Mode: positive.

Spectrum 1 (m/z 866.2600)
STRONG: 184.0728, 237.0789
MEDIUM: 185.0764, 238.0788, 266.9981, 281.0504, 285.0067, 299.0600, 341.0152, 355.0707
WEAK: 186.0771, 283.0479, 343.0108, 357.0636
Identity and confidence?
No annotation. Retention time: 3400 s.

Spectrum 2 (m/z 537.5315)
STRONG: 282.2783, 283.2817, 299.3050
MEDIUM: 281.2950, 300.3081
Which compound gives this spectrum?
[M+H]+ of C34H68N2O2; a weak lead is N-[2-(hexadecanoylamino)ethyl]hexadecanamide, CCCCCCCCCCCCCCCC(=O)NCCNC(=O)CCCCCCCCCCCCCCC or something close to it. Estimated probability 0.68. Retention time: 3445 s.
Structure candidates for C34H68N2O2 [M+H]+, most likely first: N-[2-(hexadecanoylamino)ethyl]hexadecanamide, CCCCCCCCCCCCCCCC(=O)NCCNC(=O)CCCCCCCCCCCCCCC: 0.68 | not listed: 0.32
Annotated peaks: 299.3050 C18H39N2O+ | 282.2783 C18H36NO+ | 281.2950 C18H37N2+

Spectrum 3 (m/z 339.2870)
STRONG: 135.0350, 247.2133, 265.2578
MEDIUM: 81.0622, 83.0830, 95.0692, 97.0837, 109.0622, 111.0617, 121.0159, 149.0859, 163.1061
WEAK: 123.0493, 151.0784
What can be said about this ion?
Tentative composition C21H39O3+. Some main peaks are unassigned, so the spectrum may be mixed. Retention time: 3480 s.

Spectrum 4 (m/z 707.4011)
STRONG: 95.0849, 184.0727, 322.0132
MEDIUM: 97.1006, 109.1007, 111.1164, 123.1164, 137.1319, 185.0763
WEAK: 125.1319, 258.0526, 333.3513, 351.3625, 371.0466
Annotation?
Low-mass fragments fit 137.1319 C10H17+, 123.1164 C9H15+, 111.1164 C8H15+, 109.1007 C8H13+, 97.1006 C7H13+, 95.0849 C7H11+. Retention time: 3509 s.

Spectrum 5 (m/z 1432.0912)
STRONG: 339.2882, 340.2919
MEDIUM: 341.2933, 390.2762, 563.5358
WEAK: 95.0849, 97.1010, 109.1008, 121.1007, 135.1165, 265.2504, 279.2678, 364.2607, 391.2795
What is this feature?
Low-mass fragments fit 109.1008 C8H13+, 97.1010 C7H13+, 95.0849 C7H11+. Retention time: 3482 s.

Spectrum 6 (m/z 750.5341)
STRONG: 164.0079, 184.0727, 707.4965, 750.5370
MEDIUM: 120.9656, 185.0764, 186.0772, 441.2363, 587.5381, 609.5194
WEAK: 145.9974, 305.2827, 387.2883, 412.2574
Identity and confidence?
Tentative composition C41H78NNaO7P+. Likely class: Glycerophospholipids. This scan alone may not settle the call. Estimated probability 0.86. Retention time: 3485 s.
Annotated peaks: 750.5370 precursor | 707.4965 C39H73NaO7P+ | 609.5194 C39H70NaO3+ | 441.2363 C21H39NaO6P+ | 412.2574 C20H40NNaO4P+ | 387.2883 C25H39O3+ | 305.2827 C21H37O+ | 164.0079 C2H8NNaO4P+ | 145.9974 C2H6NNaO3P+

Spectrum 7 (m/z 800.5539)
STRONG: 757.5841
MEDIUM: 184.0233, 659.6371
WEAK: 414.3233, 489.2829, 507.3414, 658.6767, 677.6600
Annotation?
Tentative composition C45H80NNaO7P+. This scan alone may not settle the call. Retention time: 3518 s.

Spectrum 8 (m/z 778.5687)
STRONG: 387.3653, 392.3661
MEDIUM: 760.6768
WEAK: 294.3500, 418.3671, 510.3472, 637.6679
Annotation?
Ion formula C45H81NO7P+; adduct and structure open. Likely class: Glycerophospholipids. This scan alone may not settle the call. Estimated probability 0.98. Retention time: 3520 s.
Annotated peaks: 418.3671 C27H48NO2+

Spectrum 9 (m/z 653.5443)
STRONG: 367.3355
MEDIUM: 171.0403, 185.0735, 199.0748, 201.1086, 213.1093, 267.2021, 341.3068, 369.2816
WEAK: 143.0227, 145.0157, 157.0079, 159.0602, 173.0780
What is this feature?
Ion formula C43H73O4+; adduct and structure open. Likely class: Glycerolipids. This scan alone may not settle the call. Estimated probability 0.96. Retention time: 3426 s.
Annotated peaks: 367.3355 C27H43+ | 199.0748 C13H11O2+

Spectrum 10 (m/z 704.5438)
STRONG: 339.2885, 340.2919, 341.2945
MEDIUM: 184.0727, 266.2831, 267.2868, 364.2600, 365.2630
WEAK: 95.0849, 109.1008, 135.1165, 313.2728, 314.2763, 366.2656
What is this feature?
Tentative composition C39H77NO7P+. The selected precursor is its M+2 isotope peak. Estimated probability 0.70. Retention time: 3463 s.

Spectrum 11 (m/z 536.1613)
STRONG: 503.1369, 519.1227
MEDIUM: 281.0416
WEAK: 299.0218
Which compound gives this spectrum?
Likely siloxane background ion. This scan alone may not settle the call. Estimated probability 0.93. Retention time: 3392 s.

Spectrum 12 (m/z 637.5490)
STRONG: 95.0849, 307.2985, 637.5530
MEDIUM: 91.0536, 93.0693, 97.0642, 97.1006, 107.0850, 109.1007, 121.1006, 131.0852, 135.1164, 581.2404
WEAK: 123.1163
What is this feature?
Tentative composition C43H73O3+. Retention time: 3517 s.
Annotated peaks: 637.5530 precursor | 307.2985 C21H39O+ | 135.1164 C10H15+ | 131.0852 C10H11+ | 123.1163 C9H15+ | 121.1006 C9H13+ | 109.1007 C8H13+ | 107.0850 C8H11+ | 97.1006 C7H13+ | 97.0642 C6H9O+ | 95.0849 C7H11+ | 93.0693 C7H9+ | 91.0536 C7H7+

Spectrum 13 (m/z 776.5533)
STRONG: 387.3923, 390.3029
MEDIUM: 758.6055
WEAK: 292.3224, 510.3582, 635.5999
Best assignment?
Ion formula C45H79NO7P+; adduct and structure open. Likely class: Glycerophospholipids. This scan alone may not settle the call. Estimated probability 0.98. Retention time: 3357 s.

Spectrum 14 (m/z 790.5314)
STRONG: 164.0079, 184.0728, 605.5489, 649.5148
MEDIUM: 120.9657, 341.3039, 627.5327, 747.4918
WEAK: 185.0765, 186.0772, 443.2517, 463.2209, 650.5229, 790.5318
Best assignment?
Tentative composition C43H78NNaO8P+. Likely class: Glycerophospholipids. This scan alone may not settle the call. Estimated probability 0.77. Retention time: 3421 s.
Annotated peaks: 790.5318 precursor | 747.4918 C41H73NaO8P+ | 649.5148 C41H70NaO4+ | 463.2209 C23H37NaO6P+ | 341.3039 C21H41O3+ | 164.0079 C2H8NNaO4P+

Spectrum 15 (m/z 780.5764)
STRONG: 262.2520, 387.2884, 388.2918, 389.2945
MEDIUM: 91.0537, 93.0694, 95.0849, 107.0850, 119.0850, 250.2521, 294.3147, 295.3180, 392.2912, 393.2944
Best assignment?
Tentative composition C45H81NO7P+. The selected precursor is its M+2 isotope peak. Estimated probability 0.84. Retention time: 3507 s.

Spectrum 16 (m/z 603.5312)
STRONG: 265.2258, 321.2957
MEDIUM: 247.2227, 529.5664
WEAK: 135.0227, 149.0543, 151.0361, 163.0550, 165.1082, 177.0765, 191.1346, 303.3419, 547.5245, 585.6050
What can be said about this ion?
Ion formula C39H71O4+; adduct and structure open. This scan alone may not settle the call. Some main peaks are unassigned, so the spectrum may be mixed. Retention time: 3383 s.

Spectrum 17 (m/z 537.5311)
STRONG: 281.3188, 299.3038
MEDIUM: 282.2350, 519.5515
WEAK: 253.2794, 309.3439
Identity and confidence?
[M+H]+ of C34H68N2O2; a weak lead is N-[2-(hexadecanoylamino)ethyl]hexadecanamide, CCCCCCCCCCCCCCCC(=O)NCCNC(=O)CCCCCCCCCCCCCCC or something close to it. Likely class: Fatty Acyls. This scan alone may not settle the call. Estimated probability 0.67. Retention time: 3451 s.
Structure candidates for C34H68N2O2 [M+H]+, most likely first: N-[2-(hexadecanoylamino)ethyl]hexadecanamide, CCCCCCCCCCCCCCCC(=O)NCCNC(=O)CCCCCCCCCCCCCCC: 0.67 | 2-hexyl-N-[2-(2-hexyldecanoylamino)ethyl]decanamide, CCCCCCCCC(CCCCCC)C(=O)NCCNC(=O)C(CCCCCC)CCCCCCCC: 0.04 | not listed: 0.29
Annotated peaks: 299.3038 C18H39N2O+ | 281.3188 C20H41+

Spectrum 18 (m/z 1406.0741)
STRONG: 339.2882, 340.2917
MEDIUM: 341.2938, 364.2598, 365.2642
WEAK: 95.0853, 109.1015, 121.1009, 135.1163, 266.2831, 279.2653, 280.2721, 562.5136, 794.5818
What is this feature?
Low-mass fragments fit 121.1009 C9H13+, 109.1015 C8H13+, 95.0853 C7H11+. Retention time: 3467 s.

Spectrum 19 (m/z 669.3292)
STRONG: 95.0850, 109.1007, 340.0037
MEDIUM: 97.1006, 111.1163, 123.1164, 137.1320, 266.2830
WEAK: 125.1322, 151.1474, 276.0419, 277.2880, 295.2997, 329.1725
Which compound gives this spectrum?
Low-mass fragments fit 137.1320 C10H17+, 125.1322 C9H17+, 123.1164 C9H15+, 111.1163 C8H15+, 109.1007 C8H13+, 97.1006 C7H13+, 95.0850 C7H11+. Retention time: 3391 s.

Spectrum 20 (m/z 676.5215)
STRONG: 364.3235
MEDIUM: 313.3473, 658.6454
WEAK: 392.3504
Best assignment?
Tentative composition C37H75NO7P+. Likely class: Glycerophospholipids. This scan alone may not settle the call. Estimated probability 0.80. Retention time: 3447 s.
Annotated peaks: 392.3504 C25H46NO2+

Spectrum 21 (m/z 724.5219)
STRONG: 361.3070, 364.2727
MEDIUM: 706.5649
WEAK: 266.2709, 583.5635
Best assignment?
Probably PE 36:3, C41H76NO8P, as [M+H-H2O]+. Estimated probability 0.80. Retention time: 3361 s.

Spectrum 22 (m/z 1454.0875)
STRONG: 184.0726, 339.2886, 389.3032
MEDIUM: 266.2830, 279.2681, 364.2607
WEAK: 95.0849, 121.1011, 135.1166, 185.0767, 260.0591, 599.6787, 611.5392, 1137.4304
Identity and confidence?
Low-mass fragments fit 135.1166 C10H15+, 121.1011 C9H13+, 95.0849 C7H11+. Retention time: 3470 s.

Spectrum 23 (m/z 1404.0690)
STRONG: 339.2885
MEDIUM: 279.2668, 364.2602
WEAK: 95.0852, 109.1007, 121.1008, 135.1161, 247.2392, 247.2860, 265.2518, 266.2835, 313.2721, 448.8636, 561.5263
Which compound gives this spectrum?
Probably PE O-34:2, C39H76NO7P, as [2M+H]+. Another ion of the same compound would help confirm this. Estimated probability 0.89. Retention time: 3463 s.
Annotated peaks: 364.2602 C18H39NO4P+ | 339.2885 C21H39O3+ | 279.2668 C19H35O+ | 266.2835 C18H36N+ | 265.2518 C18H33O+ | 135.1161 C10H15+ | 121.1008 C9H13+ | 95.0852 C7H11+

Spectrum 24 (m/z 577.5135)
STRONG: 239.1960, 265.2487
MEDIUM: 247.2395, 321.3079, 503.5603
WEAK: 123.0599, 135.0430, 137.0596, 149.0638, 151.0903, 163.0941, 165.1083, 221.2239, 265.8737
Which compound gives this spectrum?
Tentative composition C37H69O4+. This scan alone may not settle the call. Retention time: 3365 s.

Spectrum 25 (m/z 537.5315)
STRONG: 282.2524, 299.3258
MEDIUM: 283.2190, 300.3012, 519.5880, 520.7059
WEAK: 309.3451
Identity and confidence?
Tentative composition C34H69N2O2+. This scan alone may not settle the call. Some main peaks are unassigned, so the spectrum may be mixed. Retention time: 3446 s.

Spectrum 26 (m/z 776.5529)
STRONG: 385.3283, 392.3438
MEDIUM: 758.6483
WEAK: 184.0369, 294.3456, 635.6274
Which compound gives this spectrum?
Ion formula C45H79NO7P+; adduct and structure open. Likely class: Glycerophospholipids. This scan alone may not settle the call. Estimated probability 0.97. Retention time: 3482 s.
Annotated peaks: 385.3283 C23H45O4+ | 184.0369 C4H11NO5P+

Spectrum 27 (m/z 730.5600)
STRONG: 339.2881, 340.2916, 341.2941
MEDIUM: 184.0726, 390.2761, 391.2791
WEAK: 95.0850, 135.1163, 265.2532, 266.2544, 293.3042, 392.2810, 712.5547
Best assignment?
Tentative composition C41H79NO7P+. The selected precursor is its M+2 isotope peak. Retention time: 3482 s.

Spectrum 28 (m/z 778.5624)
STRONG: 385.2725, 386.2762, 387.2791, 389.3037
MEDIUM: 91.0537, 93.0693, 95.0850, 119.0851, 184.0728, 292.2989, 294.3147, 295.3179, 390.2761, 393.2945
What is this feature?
Low-mass fragments fit 119.0851 C9H11+, 95.0850 C7H11+, 93.0693 C7H9+, 91.0537 C7H7+. Often a marker: 91.0537 (benzyl or tropylium); isomers are possible. Retention time: 3460 s.

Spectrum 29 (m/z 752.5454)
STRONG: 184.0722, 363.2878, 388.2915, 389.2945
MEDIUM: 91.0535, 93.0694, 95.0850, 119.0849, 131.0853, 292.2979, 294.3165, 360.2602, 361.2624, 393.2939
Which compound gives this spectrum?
Low-mass fragments fit 131.0853 C10H11+, 119.0849 C9H11+, 95.0850 C7H11+, 93.0694 C7H9+, 91.0535 C7H7+. Often a marker: 91.0535 (benzyl or tropylium); isomers are possible. Retention time: 3407 s.

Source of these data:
Source: Homo sapiens
Acquired on: LTQ Orbitrap Velos
Treatment: MERS-CoV delta16 mutant infection
Material: Calu-3 2B4 cells
Time: 3 hours
Method: lipidomics, positive mode
Project: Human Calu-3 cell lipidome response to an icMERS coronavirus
